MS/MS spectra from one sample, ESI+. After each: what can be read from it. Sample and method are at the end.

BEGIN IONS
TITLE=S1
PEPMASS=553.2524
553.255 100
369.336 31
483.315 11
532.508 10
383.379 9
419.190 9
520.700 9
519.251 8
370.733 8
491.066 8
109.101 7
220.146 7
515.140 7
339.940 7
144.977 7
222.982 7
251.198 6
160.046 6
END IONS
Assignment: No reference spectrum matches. No formula scored well. By mass alone: 109.101 C8H13+. It comes off at 7.5 min.

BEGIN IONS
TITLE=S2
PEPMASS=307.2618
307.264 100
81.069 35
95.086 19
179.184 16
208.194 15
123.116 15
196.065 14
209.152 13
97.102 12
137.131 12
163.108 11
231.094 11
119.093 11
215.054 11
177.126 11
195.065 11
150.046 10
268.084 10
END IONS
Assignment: Tentative composition C20H35O2+. It comes off at 7.5 min.

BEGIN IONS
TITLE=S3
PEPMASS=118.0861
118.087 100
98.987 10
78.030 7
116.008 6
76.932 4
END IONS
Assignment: The ion is C5H12NO2+. It comes off at 7.6 min.

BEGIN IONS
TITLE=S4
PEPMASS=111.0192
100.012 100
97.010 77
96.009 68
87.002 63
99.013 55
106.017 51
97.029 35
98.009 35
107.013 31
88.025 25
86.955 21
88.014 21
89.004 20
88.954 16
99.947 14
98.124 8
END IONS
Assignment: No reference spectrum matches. No formula scored well. By mass alone: 96.009 C4H2NO2+. It comes off at 7.6 min.

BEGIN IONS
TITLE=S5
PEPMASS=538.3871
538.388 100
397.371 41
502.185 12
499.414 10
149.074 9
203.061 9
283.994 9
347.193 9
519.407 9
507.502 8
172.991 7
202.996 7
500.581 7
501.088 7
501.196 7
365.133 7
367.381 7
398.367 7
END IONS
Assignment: Tentative composition C27H57NO7P+. It comes off at 7.6 min.

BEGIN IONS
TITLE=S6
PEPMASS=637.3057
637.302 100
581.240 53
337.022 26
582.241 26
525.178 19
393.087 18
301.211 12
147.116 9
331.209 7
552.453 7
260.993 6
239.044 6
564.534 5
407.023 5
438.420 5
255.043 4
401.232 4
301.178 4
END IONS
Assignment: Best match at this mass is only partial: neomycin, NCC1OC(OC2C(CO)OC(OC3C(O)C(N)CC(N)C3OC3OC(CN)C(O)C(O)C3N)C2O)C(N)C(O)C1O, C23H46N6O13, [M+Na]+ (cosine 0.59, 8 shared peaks). No formula scored well. Mass differences fit C4H8 to 581.240. By mass alone: 147.116 C11H15+. It comes off at 7.7 min.

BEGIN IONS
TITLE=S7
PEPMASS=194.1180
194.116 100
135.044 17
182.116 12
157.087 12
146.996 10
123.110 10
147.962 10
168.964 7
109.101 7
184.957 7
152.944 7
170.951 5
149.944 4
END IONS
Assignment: Tentative composition C11H16NO2+. It comes off at 7.7 min.

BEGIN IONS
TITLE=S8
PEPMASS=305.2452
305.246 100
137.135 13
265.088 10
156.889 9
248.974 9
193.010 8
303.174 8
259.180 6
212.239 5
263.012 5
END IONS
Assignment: The ion is C18H34NaO2+. Another ion of the same compound would help confirm this. It comes off at 8.0 min.

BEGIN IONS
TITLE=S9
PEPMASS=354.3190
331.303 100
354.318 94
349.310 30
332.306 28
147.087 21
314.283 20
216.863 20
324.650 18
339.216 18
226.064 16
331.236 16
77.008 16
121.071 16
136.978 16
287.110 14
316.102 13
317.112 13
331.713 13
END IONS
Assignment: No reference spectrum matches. No formula scored well. It comes off at 8.0 min.

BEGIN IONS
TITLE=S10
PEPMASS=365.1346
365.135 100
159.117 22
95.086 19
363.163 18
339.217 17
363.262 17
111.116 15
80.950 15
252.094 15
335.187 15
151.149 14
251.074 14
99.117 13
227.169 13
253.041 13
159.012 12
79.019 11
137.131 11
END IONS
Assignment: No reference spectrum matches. No formula scored well. By mass alone: 159.117 C12H15+, 111.116 C8H15+, 99.117 C7H15+, 95.086 C7H11+, 79.019 C5H3O+. It comes off at 8.2 min.

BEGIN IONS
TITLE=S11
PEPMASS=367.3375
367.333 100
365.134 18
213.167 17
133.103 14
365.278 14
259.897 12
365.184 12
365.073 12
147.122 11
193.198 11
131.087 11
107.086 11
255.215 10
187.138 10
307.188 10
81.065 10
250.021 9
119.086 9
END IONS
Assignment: Tentative composition C27H43+. This scan alone may not settle the call. Much of the strong signal is not assigned to this ion. It comes off at 8.2 min.

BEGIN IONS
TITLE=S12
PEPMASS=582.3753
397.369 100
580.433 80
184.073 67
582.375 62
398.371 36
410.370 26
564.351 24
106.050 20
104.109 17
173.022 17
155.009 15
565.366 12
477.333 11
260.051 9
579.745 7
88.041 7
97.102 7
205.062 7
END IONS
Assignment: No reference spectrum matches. No formula scored well. By mass alone: 106.050 C3H8NO3+, 97.102 C7H13+. It comes off at 8.3 min.

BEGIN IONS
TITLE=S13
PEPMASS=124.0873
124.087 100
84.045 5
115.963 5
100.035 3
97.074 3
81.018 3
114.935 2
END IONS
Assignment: Tentative composition C6H10N3+. This scan alone may not settle the call. It comes off at 8.4 min.

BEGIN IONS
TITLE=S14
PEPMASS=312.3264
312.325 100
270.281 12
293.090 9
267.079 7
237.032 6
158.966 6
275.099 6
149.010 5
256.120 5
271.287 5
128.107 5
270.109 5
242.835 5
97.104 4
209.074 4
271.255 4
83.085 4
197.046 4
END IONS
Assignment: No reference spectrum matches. No formula scored well. By mass alone: 128.107 C7H14NO+, 83.085 C6H11+. It comes off at 8.7 min.

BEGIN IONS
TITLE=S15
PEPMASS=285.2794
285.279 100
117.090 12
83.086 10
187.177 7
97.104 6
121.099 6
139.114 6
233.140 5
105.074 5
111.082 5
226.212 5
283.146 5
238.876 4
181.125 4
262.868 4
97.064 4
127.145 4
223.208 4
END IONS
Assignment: Tentative composition C18H37O2+. It comes off at 9.0 min.

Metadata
Species: Mus musculus
MS platform: Bruker impact HD (Q-TOF)
Time: embryonic day 15.5
Data set: Maternal and fetal metabolites during MIA (mosue) E15.5
MassIVE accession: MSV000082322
